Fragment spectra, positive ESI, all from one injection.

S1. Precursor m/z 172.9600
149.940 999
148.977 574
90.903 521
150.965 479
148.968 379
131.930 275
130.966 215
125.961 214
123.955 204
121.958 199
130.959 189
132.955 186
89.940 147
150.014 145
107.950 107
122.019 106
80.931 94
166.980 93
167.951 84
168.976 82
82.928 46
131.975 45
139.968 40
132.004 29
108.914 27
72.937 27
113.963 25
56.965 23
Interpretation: Reads as inorganic or metal-containing ion. Confidence 0.80. Elutes at 280 s.

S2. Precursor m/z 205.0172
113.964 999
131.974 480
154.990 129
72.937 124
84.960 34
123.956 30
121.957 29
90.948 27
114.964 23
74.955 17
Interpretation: Reads as inorganic or metal-containing ion. Confidence 0.80. Elutes at 282 s.

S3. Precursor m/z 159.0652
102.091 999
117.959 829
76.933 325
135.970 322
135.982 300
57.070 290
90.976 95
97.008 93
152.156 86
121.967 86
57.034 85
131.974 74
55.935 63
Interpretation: Reads as inorganic or metal-containing ion. Confidence 0.80. Elutes at 282 s.

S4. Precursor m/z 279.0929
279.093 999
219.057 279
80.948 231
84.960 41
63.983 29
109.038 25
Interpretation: Best ion formula, uncertain: C18H16OP+. This scan alone may not settle the call. Elutes at 286 s.

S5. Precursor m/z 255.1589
195.138 999 C12H19O2+ loss of C2H4O2
109.101 171 C8H13+
151.148 152 C11H19+
139.075 124 C8H11O2+
149.132 122 C11H17+
57.070 107 C4H9+
232.928 67
196.141 52
137.096 50 C9H13O+
167.142 50 C11H19O+ loss of C3H4O3
158.928 44
255.160 42 precursor
125.096 39
95.085 37
204.934 35
191.144 27
58.013 25
79.985 23
Interpretation: Ion C14H23O4+, likely [M+H]+ of C14H22O4; structure open. Confidence 0.90. Elutes at 286 s.

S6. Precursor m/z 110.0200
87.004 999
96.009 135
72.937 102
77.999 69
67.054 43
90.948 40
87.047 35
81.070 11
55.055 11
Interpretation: Likely magnesium adduct ion: MgC2H4N3O+. This scan alone may not settle the call. Confidence 0.90. Elutes at 288 s.

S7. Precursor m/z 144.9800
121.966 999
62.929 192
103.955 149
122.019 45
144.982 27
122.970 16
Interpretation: Reads as inorganic or metal-containing ion. This scan alone may not settle the call. Confidence 0.78. Elutes at 289 s.

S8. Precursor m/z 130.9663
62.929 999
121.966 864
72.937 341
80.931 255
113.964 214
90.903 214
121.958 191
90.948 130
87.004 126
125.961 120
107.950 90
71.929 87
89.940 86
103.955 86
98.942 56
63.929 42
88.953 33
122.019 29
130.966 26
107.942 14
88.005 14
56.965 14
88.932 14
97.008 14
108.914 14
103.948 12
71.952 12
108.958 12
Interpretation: Reads as inorganic or metal-containing ion. Confidence 0.80. Elutes at 292 s.

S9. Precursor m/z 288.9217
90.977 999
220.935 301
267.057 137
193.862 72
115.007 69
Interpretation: Reads as inorganic or metal-containing ion. Confidence 0.65. Elutes at 299 s.

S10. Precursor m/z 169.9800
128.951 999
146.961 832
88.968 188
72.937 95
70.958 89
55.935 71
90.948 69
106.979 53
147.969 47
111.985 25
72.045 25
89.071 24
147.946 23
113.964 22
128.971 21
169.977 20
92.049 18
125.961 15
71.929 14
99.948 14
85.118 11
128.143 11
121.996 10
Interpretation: Reads as inorganic or metal-containing ion. Confidence 0.80. Elutes at 299 s.

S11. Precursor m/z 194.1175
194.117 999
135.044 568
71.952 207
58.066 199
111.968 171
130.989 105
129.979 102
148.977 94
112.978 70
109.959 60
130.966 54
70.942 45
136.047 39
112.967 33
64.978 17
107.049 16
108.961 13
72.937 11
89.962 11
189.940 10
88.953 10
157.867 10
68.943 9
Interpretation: Ion C11H16NO2+, likely [M]+ of C11H16NO2; structure open. Elutes at 301 s.

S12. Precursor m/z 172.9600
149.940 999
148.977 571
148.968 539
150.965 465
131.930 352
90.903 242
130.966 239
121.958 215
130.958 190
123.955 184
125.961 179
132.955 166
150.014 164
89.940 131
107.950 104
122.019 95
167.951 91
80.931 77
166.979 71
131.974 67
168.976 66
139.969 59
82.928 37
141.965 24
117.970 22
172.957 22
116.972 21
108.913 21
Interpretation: Reads as inorganic or metal-containing ion. Confidence 0.80. Elutes at 303 s.

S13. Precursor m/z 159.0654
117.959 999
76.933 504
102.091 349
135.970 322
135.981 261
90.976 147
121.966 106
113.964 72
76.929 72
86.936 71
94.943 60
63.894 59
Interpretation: Reads as inorganic or metal-containing ion. Confidence 0.80. Elutes at 303 s.

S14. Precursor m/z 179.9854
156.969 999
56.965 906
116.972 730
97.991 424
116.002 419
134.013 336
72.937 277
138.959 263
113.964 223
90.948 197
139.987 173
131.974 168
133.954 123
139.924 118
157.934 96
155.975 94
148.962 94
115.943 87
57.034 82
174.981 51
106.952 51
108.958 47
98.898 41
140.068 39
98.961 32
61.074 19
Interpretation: Reads as inorganic or metal-containing ion. Confidence 0.80. Elutes at 304 s.

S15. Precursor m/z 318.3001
318.300 999 precursor
256.264 480 C16H34NO+ loss of C2H6O2
272.854 110
249.917 58
88.076 48 C4H10NO+
128.095 48
Interpretation: Ion C18H40NO3+, likely [M+H]+ of C18H39NO3; structure open. Confidence 0.78. Elutes at 306 s.

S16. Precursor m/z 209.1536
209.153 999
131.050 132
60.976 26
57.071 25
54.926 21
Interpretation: Composition C13H21O2+; not identified further. This scan alone may not settle the call. Elutes at 306 s.

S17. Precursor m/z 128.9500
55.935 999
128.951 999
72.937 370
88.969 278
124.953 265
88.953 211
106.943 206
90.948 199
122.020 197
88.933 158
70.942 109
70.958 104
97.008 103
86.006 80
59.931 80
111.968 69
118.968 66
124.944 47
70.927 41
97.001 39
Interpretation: Reads as inorganic or metal-containing ion. Confidence 0.80. Elutes at 307 s.

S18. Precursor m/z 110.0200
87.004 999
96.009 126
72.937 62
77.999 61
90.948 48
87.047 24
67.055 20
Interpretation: Likely magnesium adduct ion: MgC2H4N3O+. Confidence 0.92. Elutes at 308 s.

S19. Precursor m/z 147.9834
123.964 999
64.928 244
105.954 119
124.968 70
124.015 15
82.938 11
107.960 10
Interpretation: Reads as inorganic or metal-containing ion. Confidence 0.80. Elutes at 309 s.

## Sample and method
Mass spectrometer: Q Exactive
Run type: blank
Method: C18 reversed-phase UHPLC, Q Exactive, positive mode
Title: SEED - Rat Cecum
